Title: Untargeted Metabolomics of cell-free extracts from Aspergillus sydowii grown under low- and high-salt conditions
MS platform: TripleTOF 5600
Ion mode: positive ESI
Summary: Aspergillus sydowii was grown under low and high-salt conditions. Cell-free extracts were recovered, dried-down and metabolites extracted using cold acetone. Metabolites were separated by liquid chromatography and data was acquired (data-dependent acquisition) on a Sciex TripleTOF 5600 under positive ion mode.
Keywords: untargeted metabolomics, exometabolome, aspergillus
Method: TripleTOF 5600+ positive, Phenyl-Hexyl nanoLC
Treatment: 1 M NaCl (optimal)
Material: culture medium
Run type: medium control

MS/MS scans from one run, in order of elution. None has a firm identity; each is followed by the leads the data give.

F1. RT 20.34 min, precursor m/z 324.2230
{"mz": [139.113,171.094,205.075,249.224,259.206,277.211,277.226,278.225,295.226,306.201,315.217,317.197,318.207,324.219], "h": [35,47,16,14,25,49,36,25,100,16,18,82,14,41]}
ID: Unassigned.

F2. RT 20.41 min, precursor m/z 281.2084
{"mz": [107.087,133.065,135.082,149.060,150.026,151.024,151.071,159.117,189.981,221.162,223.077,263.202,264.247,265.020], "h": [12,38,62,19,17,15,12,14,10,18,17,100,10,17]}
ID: Ranked ion formulas (unconfirmed): C17H29O3+ (score 0.81, explains 38%). If C17H29O3+: main product ions: 263.202 C17H27O2+, 149.060 C9H9O2+, 135.082 C9H11O+, 133.065 C9H9O+, 107.087 C8H11+.

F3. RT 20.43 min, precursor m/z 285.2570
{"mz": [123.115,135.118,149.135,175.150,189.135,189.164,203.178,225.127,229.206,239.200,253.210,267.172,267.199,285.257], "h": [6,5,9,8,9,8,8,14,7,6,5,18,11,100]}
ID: By mass alone: 135.118 C10H15+.

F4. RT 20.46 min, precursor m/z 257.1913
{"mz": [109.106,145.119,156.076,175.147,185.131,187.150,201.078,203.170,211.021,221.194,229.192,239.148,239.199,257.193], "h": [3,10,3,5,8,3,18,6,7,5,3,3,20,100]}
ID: Unknown.

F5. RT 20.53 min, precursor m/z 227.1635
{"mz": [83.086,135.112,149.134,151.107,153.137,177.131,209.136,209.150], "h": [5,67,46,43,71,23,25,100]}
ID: By mass alone: 149.134 C11H17+, 83.086 C6H11+.

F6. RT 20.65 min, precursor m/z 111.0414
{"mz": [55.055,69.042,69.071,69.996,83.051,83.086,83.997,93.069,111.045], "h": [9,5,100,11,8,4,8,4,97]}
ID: By mass alone: 55.055 C4H7+.

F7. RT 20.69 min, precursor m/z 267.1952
{"mz": [98.984,105.034,147.078,155.046,207.102,211.105,211.119,218.136,219.139,221.154,225.128,247.170,249.125,249.189], "h": [30,6,5,33,6,16,7,10,100,94,12,27,10,31], "assignment": ["","C7H5O+ (C9H22O2 lost)","","","","","","","C14H19O2+ (C2H8O lost)","C14H21O2+ (C2H6O lost)","","","",""]}
ID: Tentative composition C16H27O3+. Estimated probability 0.76.

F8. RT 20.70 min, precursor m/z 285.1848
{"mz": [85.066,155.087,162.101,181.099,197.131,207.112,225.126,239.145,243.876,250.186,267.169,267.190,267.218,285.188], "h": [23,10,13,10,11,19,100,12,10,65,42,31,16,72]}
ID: Tentative composition C19H25O2+.

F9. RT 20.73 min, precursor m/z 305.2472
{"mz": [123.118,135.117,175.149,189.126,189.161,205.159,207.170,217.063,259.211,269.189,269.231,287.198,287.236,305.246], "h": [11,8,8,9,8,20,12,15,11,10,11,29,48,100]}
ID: The ion is C20H33O2+.

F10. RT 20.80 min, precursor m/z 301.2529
{"mz": [135.119,137.139,147.117,161.127,173.128,189.163,201.166,227.177,255.207,257.223,283.170,283.207,283.241,301.253], "h": [9,4,5,5,4,4,6,7,5,3,4,4,72,100], "assignment": ["","","C11H15+ (C10H18O lost)","","","C14H21+ (C7H12O lost)","C15H21+ (C6H12O lost)","C17H23+ (C4H10O lost)","","","","","C21H31+ (H2O lost)","precursor"]}
ID: C21H33O+; most likely C21H32O as [M+H]+. No structure assigned. Estimated probability 0.80.
Possible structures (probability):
0.19 CCC1CC2C3CCC(=O)C3(C)CCC2C2(C)CCCC=C12 as [M+H]+
0.08 5alpha-Pregn-2-en-20-one, CC(=O)C1CCC2C3CCC4CC=CCC4(C)C3CCC12C as [M+H]+
0.08 CCC1CCCC2(C)C1=CCC1C3CCC(=O)C3(C)CCC12 as [M+H]+
0.05 3alpha-hydroxy-5alpha-pregnan-20-one, CC(=O)C1CCC2C3CCC4CC(O)CCC4(C)C3CCC12C as [M+H-H2O]+
0.03 C=CC1CCC2(C)C(CCC3C4CCC(=O)C4(C)CCC32)C1 as [M+H]+ (in silico)
0.57 other

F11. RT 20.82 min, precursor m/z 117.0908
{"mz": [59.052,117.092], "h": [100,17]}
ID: The ion is C6H13O2+. Some main peaks are unassigned, so the spectrum may be mixed.

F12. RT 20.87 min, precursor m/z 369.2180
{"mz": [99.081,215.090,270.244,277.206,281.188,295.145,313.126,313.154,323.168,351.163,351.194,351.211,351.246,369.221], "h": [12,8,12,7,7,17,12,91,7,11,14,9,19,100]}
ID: Mass differences fit H2O to 351.211, C4H8 to 313.154.

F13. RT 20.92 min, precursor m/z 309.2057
{"mz": [153.091,165.092,193.119,219.139,221.156,245.189,263.199,267.199,273.185,291.196], "h": [9,8,8,8,8,11,5,4,5,100], "assignment": ["C9H13O2+ (C9H16O2 lost)","C10H13O2+ (C8H16O2 lost)","","C14H19O2+ (C4H10O2 lost)","C14H21O2+ (C4H8O2 lost)","C17H25O+ (CH2O2 + H2O lost)","C17H27O2+ (CH2O2 lost)","C16H27O3+ (C2H2O lost)","C18H25O2+ (2 H2O lost)","C18H27O3+ (H2O lost)"]}
ID: Tentatively the lipid FA 18:4;O2 (C18H28O4, [M+H]+). Estimated probability 0.56.

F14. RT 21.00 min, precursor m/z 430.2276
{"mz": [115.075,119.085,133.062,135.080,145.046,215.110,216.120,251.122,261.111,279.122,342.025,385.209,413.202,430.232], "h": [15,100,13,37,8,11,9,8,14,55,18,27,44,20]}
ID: Ranked ion formulas (unconfirmed): C21H33N3NaO5+ (score 0.12, explains 84%). Mass differences fit NH3 to 413.202, CH3NO to 385.209.

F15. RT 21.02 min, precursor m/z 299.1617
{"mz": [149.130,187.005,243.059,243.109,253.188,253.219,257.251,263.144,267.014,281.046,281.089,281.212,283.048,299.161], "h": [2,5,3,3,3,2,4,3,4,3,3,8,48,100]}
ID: Tentative composition C17H24NaO3+. Another ion of the same compound would help confirm this.

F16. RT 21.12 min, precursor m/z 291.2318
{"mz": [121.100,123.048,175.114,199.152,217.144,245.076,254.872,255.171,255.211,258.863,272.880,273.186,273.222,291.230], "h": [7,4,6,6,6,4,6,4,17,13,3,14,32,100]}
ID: The ion is C19H31O2+.

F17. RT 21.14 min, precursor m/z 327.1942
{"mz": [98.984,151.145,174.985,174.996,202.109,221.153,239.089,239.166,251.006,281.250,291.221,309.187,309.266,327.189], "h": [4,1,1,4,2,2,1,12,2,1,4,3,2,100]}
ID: Tentative composition C19H28NaO3+. Another ion of the same compound would help confirm this.

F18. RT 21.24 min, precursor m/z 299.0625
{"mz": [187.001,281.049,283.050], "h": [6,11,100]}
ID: Ranked ion formulas (unconfirmed): C15H11N2O5+ (score 0.16, explains 48%).

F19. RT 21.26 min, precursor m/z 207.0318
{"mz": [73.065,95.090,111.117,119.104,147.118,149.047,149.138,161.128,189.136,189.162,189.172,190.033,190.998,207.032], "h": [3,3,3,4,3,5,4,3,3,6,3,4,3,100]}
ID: Unknown.

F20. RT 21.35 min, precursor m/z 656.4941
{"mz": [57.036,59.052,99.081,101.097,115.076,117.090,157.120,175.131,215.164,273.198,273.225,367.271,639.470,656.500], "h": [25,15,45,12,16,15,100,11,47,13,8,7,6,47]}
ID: C33H70NO11+; most likely C33H66O11 as [M+NH4]+. No structure assigned.

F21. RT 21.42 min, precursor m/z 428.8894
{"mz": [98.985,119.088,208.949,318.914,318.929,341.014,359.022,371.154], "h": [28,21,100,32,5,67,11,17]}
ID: The ion is C9H16Cl6O4P+.

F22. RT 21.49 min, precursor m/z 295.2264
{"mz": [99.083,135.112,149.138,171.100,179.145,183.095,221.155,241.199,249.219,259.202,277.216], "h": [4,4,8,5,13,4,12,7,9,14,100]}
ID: Ranked ion formulas (unconfirmed): C18H31O3+ (score 0.94, explains 45%). Top candidate: [M+H]+ of C18H30O3. If C18H31O3+: peaks explained: 277.216 C18H29O2+, 249.219 C17H29O+, 221.155 C14H21O2+, 171.100 C9H15O3+. Mass differences fit H2O to 277.216.

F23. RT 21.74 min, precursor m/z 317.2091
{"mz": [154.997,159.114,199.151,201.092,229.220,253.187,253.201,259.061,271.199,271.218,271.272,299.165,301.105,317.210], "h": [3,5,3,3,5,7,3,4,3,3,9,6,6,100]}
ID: Tentative composition C20H29O3+. A better scan would help confirm this.

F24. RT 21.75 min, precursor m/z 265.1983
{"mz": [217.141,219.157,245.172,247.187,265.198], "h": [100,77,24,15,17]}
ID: Ranked ion formulas (unconfirmed): C13H29O5+ (score 0.68, explains 76%). Top candidate: [M+H]+ of C13H28O5. If C13H29O5+: assigned ions: 219.157 C11H23O4+, 217.141 C11H21O4+. Mass differences fit H2O to 247.187, C2H6O to 219.157.

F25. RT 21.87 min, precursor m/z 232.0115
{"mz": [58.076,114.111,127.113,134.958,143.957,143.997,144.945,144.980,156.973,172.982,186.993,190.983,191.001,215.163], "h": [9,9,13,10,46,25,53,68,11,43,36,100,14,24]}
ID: Reads as inorganic or metal-containing ion. Estimated probability 0.80.

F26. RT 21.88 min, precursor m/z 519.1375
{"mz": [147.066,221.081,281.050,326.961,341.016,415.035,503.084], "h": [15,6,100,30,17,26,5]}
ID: Reads as siloxane background ion. Estimated probability 0.95.

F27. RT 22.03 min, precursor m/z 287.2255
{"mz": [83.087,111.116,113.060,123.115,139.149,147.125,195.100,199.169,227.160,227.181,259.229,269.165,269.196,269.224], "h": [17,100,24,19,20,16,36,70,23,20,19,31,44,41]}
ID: Mass differences fit CO to 259.229. By mass alone: 139.149 C10H19+, 111.116 C8H15+, 83.087 C6H11+.

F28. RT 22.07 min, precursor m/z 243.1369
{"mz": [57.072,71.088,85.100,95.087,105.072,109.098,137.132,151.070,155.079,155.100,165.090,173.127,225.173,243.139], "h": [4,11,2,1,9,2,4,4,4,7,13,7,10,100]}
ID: Mass differences fit C6H6 to 165.090. By mass alone: 95.087 C7H11+, 85.100 C6H13+, 57.072 C4H9+.

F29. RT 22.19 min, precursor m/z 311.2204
{"mz": [223.130,237.107,247.204,255.149,265.217,275.201,293.212], "h": [6,4,9,12,5,17,100], "assignment": ["","","C17H27O+ (CH2O2 + H2O lost)","","C17H29O2+ (CH2O2 lost)","C18H27O2+ (2 H2O lost)","C18H29O3+ (H2O lost)"]}
ID: C18H31O4+; most likely C18H30O4 as [M+H]+. No structure assigned. A better scan would help confirm this. Estimated probability 0.86.
